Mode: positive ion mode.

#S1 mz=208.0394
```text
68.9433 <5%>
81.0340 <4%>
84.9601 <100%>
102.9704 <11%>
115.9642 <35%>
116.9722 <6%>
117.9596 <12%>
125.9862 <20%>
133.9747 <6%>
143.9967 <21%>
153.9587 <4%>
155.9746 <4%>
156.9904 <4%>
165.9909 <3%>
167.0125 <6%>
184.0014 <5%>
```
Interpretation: Probably not a sample metabolite as such: calcium adduct ion, CaC7H10N3O2+. This scan alone may not settle the call. Estimated probability 0.79. It comes off at 351 s.

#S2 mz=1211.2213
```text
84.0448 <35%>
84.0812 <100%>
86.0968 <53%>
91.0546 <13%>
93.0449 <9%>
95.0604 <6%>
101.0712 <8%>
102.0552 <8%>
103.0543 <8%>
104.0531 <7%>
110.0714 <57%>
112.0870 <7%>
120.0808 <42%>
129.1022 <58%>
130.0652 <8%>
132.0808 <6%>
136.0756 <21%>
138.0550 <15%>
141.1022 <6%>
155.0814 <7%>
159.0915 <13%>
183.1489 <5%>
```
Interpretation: Fragments with one fitting formula: 159.0915 C10H11N2+, 132.0808 C9H10N+, 130.0652 C9H8N+, 120.0808 C8H10N+, 112.0870 C5H10N3+, 110.0714 C5H8N3+, 103.0543 C8H7+, 102.0552 C4H8NO2+, 101.0712 C4H9N2O+, 95.0604 C5H7N2+, 93.0449 C5H5N2+, 91.0546 C7H7+, 86.0968 C5H12N+, 84.0812 C5H10N+, 84.0448 C4H6NO+. No confident formula. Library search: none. It comes off at 356 s.

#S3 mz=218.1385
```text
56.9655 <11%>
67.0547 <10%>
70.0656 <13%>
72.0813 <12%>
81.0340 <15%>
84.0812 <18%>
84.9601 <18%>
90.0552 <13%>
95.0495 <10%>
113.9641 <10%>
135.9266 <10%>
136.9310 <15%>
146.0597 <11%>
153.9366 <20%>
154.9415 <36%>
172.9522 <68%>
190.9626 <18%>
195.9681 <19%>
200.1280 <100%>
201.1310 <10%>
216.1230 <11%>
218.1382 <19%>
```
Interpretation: Composition C10H20NO4+; not identified further. This scan alone may not settle the call. It comes off at 358 s.

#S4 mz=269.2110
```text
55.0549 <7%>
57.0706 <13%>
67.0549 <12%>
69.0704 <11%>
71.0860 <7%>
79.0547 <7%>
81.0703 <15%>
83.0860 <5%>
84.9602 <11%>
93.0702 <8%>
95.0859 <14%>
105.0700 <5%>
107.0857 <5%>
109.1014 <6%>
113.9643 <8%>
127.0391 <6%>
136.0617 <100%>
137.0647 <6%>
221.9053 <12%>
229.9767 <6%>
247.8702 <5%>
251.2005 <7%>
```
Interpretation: Best ion formula, uncertain: C16H29O3+. Some main peaks are unassigned, so the spectrum may be mixed. It comes off at 352 s.

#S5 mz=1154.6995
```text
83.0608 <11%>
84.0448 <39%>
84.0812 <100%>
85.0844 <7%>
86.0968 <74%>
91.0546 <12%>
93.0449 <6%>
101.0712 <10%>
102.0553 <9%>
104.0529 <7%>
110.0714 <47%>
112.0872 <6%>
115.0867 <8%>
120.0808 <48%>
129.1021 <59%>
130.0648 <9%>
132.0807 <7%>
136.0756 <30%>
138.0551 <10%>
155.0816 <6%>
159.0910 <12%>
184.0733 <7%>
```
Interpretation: Fragments with one fitting formula: 132.0807 C9H10N+, 130.0648 C9H8N+, 120.0808 C8H10N+, 115.0867 C5H11N2O+, 112.0872 C5H10N3+, 110.0714 C5H8N3+, 102.0553 C4H8NO2+, 101.0712 C4H9N2O+, 93.0449 C5H5N2+, 91.0546 C7H7+, 86.0968 C5H12N+, 84.0812 C5H10N+, 84.0448 C4H6NO+, 83.0608 C4H7N2+. No confident formula. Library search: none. It comes off at 349 s.

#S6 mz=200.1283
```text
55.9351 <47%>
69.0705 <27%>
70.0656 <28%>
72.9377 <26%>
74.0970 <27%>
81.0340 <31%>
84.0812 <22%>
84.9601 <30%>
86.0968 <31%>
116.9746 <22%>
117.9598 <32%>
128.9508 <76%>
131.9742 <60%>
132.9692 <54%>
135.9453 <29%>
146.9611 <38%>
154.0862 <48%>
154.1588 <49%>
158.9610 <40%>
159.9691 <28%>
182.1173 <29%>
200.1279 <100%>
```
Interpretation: Best ion formula, uncertain: C10H18NO3+. This scan alone may not settle the call. Some main peaks are unassigned, so the spectrum may be mixed. It comes off at 353 s.

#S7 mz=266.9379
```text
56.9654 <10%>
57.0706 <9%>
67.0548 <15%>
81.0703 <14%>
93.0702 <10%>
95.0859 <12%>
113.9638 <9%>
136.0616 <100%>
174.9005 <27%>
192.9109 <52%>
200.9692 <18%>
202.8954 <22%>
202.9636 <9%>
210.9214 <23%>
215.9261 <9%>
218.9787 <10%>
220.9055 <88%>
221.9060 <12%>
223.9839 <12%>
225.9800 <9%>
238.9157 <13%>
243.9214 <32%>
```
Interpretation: Likely inorganic or metal-containing ion. This scan alone may not settle the call. Estimated probability 0.78. It comes off at 351 s.

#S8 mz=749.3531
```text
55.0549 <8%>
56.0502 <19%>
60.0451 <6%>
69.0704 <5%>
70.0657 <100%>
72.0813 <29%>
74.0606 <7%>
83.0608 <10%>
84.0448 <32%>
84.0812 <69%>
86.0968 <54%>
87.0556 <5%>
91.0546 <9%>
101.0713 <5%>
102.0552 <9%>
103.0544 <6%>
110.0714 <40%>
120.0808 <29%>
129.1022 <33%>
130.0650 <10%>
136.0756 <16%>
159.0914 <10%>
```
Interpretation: Fragments with one fitting formula: 159.0914 C10H11N2+, 130.0650 C9H8N+, 120.0808 C8H10N+, 110.0714 C5H8N3+, 103.0544 C8H7+, 102.0552 C4H8NO2+, 101.0713 C4H9N2O+, 91.0546 C7H7+, 87.0556 C3H7N2O+, 86.0968 C5H12N+, 84.0812 C5H10N+, 84.0448 C4H6NO+, 83.0608 C4H7N2+, 74.0606 C3H8NO+, 72.0813 C4H10N+, 70.0657 C4H8N+, 69.0704 C5H9+, 60.0451 C2H6NO+, 56.0502 C3H6N+, 55.0549 C4H7+. No confident formula. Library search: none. It comes off at 355 s.

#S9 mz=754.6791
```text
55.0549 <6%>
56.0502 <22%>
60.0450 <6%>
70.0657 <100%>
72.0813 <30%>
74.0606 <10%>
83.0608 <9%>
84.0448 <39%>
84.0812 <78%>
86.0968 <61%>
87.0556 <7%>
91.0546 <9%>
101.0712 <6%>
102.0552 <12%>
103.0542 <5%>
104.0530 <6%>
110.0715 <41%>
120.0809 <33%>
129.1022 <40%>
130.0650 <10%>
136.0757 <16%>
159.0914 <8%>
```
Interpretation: Fragments with one fitting formula: 159.0914 C10H11N2+, 130.0650 C9H8N+, 120.0809 C8H10N+, 110.0715 C5H8N3+, 103.0542 C8H7+, 102.0552 C4H8NO2+, 101.0712 C4H9N2O+, 91.0546 C7H7+, 87.0556 C3H7N2O+, 86.0968 C5H12N+, 84.0812 C5H10N+, 84.0448 C4H6NO+, 83.0608 C4H7N2+, 74.0606 C3H8NO+, 72.0813 C4H10N+, 70.0657 C4H8N+, 60.0450 C2H6NO+, 56.0502 C3H6N+, 55.0549 C4H7+. No confident formula. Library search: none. It comes off at 354 s.

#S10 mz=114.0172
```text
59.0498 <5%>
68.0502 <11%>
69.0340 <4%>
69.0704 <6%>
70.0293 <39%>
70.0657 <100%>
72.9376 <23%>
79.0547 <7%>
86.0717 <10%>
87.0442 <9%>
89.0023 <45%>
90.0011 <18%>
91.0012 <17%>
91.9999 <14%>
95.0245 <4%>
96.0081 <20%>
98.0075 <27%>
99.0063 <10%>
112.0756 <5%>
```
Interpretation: Mass differences fit H2O to 96.0081. Fragments with one fitting formula: 96.0081 C4H2NO2+, 70.0293 C3H4NO+. No confident formula. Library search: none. It comes off at 350 s.

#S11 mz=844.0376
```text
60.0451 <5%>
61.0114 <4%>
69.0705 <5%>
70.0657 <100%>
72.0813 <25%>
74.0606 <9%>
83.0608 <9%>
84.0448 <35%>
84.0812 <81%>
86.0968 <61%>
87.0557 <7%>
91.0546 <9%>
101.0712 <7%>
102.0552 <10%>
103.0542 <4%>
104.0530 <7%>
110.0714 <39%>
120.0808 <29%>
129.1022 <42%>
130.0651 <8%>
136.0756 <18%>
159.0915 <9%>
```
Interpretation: Fragments with one fitting formula: 159.0915 C10H11N2+, 130.0651 C9H8N+, 120.0808 C8H10N+, 110.0714 C5H8N3+, 102.0552 C4H8NO2+, 101.0712 C4H9N2O+, 91.0546 C7H7+, 87.0557 C3H7N2O+, 86.0968 C5H12N+, 84.0812 C5H10N+, 84.0448 C4H6NO+, 83.0608 C4H7N2+, 74.0606 C3H8NO+, 72.0813 C4H10N+, 70.0657 C4H8N+, 69.0705 C5H9+, 60.0451 C2H6NO+. No confident formula. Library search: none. It comes off at 355 s.

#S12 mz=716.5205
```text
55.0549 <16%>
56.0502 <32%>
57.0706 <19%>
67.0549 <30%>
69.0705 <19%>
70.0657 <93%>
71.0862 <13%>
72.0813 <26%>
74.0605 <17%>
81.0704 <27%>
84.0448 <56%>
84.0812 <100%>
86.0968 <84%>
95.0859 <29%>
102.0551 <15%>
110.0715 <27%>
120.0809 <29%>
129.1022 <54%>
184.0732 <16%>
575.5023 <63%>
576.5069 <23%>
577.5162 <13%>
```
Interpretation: Best ion formula, uncertain: C39H75NO8P+. Estimated probability 0.58. It comes off at 348 s.
Peaks:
  m/z 55.0549 C4H7+
  m/z 56.0502 C3H6N+
  m/z 57.0706 C4H9+
  m/z 67.0549 C5H7+
  m/z 69.0705 C5H9+
  m/z 70.0657 C4H8N+
  m/z 71.0862 C5H11+
  m/z 72.0813 C4H10N+
  m/z 74.0605 C3H8NO+
  m/z 81.0704 C6H9+
  m/z 84.0448 C4H6NO+
  m/z 84.0812 C5H10N+
  m/z 86.0968 C5H12N+
  m/z 95.0859 C7H11+
  m/z 102.0551 C4H8NO2+
  m/z 120.0809 C8H10N+
  m/z 184.0732 C5H15NO4P+
  m/z 575.5023 C37H67O4+ (C2H8NO4P lost)

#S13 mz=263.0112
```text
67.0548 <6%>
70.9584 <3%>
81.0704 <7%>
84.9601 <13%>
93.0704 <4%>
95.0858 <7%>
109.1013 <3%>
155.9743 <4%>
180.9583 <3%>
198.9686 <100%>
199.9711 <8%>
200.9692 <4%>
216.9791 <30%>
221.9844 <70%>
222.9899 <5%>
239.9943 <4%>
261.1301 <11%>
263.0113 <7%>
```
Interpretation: Probably not a sample metabolite as such: iron adduct ion, FeC10H11N2O3+. Estimated probability 0.66. It comes off at 358 s.

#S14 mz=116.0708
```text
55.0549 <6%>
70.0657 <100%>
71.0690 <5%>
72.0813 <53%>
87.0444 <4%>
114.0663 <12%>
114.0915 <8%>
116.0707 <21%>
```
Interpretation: Tentatively Proline, O=C(O)C1CCCN1 (C5H9NO2, [M+H]+). Likely class: Carboxylic acids and derivatives. Estimated probability 0.68. It comes off at 358 s.
Structure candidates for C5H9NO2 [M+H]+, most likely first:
  Proline, O=C(O)C1CCCN1 68%
  2-imino-3-methylbutanoic acid, CC(C)C(=N)C(=O)O 4%
  2-(prop-1-enylamino)acetic acid, CC=CNCC(=O)O 3%
  none of these 25%
Peaks:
  m/z 55.0549 C4H7+ (CH3NO2 lost)
  m/z 70.0657 C4H8N+ (CH2O2 lost)
  m/z 72.0813 C4H10N+ (CO2 lost)
  m/z 116.0707 C5H10NO2+ precursor

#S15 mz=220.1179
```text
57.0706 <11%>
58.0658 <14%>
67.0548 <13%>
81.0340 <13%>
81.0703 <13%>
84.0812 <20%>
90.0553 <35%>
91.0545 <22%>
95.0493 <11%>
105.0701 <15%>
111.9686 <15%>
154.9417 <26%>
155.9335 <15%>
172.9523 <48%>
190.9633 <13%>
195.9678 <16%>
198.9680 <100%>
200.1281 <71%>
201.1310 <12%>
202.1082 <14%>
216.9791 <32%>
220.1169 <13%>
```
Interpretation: Best ion formula, uncertain: C9H18NO5+. The call may need more than this one scan. Some main peaks are unassigned, so the spectrum may be mixed. It comes off at 353 s.

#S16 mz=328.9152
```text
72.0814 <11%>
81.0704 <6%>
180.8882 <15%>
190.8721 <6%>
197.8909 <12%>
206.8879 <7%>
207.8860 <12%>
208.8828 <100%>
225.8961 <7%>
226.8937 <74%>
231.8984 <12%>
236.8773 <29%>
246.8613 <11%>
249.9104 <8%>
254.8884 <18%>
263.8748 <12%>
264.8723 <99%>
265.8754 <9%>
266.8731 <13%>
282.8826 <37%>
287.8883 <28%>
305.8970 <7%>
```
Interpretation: Likely inorganic or metal-containing ion. Estimated probability 0.80. It comes off at 353 s.

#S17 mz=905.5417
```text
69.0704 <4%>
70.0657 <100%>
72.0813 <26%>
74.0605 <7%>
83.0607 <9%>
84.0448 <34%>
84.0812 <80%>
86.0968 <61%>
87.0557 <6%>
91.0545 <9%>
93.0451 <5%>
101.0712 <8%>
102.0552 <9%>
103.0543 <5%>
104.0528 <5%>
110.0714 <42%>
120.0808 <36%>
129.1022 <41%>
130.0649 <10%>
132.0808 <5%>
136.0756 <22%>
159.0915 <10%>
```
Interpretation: Fragments with one fitting formula: 159.0915 C10H11N2+, 130.0649 C9H8N+, 120.0808 C8H10N+, 110.0714 C5H8N3+, 102.0552 C4H8NO2+, 101.0712 C4H9N2O+, 93.0451 C5H5N2+, 91.0545 C7H7+, 87.0557 C3H7N2O+, 86.0968 C5H12N+, 84.0812 C5H10N+, 84.0448 C4H6NO+, 83.0607 C4H7N2+, 74.0605 C3H8NO+, 72.0813 C4H10N+, 70.0657 C4H8N+. No confident formula. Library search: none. It comes off at 356 s.

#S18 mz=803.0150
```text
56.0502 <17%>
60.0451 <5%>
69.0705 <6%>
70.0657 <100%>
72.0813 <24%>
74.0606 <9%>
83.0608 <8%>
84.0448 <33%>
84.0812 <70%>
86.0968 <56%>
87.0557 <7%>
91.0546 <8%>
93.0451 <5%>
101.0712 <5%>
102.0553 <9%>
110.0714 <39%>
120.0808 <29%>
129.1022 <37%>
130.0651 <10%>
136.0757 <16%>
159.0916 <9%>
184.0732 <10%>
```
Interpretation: Fragments with one fitting formula: 159.0916 C10H11N2+, 130.0651 C9H8N+, 120.0808 C8H10N+, 110.0714 C5H8N3+, 102.0553 C4H8NO2+, 101.0712 C4H9N2O+, 91.0546 C7H7+, 87.0557 C3H7N2O+, 86.0968 C5H12N+, 84.0812 C5H10N+, 84.0448 C4H6NO+, 83.0608 C4H7N2+, 74.0606 C3H8NO+, 72.0813 C4H10N+, 70.0657 C4H8N+, 69.0705 C5H9+, 60.0451 C2H6NO+, 56.0502 C3H6N+. No confident formula. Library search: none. It comes off at 355 s.

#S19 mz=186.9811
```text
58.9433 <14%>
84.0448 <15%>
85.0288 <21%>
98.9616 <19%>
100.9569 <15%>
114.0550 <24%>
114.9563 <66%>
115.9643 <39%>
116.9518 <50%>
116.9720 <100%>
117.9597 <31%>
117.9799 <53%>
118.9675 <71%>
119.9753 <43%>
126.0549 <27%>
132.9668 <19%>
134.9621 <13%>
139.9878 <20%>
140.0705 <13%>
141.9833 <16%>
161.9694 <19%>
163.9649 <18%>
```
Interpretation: Likely inorganic or metal-containing ion. Estimated probability 0.80. It comes off at 350 s.

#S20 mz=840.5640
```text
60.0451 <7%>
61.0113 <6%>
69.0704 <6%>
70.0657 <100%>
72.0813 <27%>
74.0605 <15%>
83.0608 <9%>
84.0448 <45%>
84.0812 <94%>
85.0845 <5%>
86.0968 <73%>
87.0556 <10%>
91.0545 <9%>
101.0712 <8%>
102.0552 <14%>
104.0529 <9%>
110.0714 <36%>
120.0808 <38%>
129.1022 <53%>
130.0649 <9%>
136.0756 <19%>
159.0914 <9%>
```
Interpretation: Fragments with one fitting formula: 159.0914 C10H11N2+, 130.0649 C9H8N+, 120.0808 C8H10N+, 110.0714 C5H8N3+, 102.0552 C4H8NO2+, 101.0712 C4H9N2O+, 91.0545 C7H7+, 87.0556 C3H7N2O+, 86.0968 C5H12N+, 84.0812 C5H10N+, 84.0448 C4H6NO+, 83.0608 C4H7N2+, 74.0605 C3H8NO+, 72.0813 C4H10N+, 70.0657 C4H8N+, 69.0704 C5H9+, 60.0451 C2H6NO+. No confident formula. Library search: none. It comes off at 357 s.

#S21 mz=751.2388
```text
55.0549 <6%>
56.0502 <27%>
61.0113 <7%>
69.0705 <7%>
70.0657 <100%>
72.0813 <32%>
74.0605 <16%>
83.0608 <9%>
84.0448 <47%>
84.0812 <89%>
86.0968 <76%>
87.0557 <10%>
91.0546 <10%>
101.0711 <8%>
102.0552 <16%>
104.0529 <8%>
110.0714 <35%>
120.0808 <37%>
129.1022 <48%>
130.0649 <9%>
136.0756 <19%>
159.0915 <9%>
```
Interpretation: Fragments with one fitting formula: 159.0915 C10H11N2+, 130.0649 C9H8N+, 120.0808 C8H10N+, 110.0714 C5H8N3+, 102.0552 C4H8NO2+, 101.0711 C4H9N2O+, 91.0546 C7H7+, 87.0557 C3H7N2O+, 86.0968 C5H12N+, 84.0812 C5H10N+, 84.0448 C4H6NO+, 83.0608 C4H7N2+, 74.0605 C3H8NO+, 72.0813 C4H10N+, 70.0657 C4H8N+, 69.0705 C5H9+, 56.0502 C3H6N+, 55.0549 C4H7+. No confident formula. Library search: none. It comes off at 356 s.

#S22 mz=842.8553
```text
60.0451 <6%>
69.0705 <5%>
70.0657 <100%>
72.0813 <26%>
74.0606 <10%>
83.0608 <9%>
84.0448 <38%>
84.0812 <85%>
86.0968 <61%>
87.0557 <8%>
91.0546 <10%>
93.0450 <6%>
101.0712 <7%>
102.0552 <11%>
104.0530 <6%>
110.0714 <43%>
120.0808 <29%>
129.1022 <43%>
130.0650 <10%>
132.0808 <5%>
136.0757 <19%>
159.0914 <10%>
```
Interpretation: Fragments with one fitting formula: 159.0914 C10H11N2+, 130.0650 C9H8N+, 120.0808 C8H10N+, 110.0714 C5H8N3+, 102.0552 C4H8NO2+, 101.0712 C4H9N2O+, 93.0450 C5H5N2+, 91.0546 C7H7+, 87.0557 C3H7N2O+, 86.0968 C5H12N+, 84.0812 C5H10N+, 84.0448 C4H6NO+, 83.0608 C4H7N2+, 74.0606 C3H8NO+, 72.0813 C4H10N+, 70.0657 C4H8N+, 69.0705 C5H9+, 60.0451 C2H6NO+. No confident formula. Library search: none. It comes off at 358 s.

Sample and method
Acquired on: Q Exactive Plus
Sample: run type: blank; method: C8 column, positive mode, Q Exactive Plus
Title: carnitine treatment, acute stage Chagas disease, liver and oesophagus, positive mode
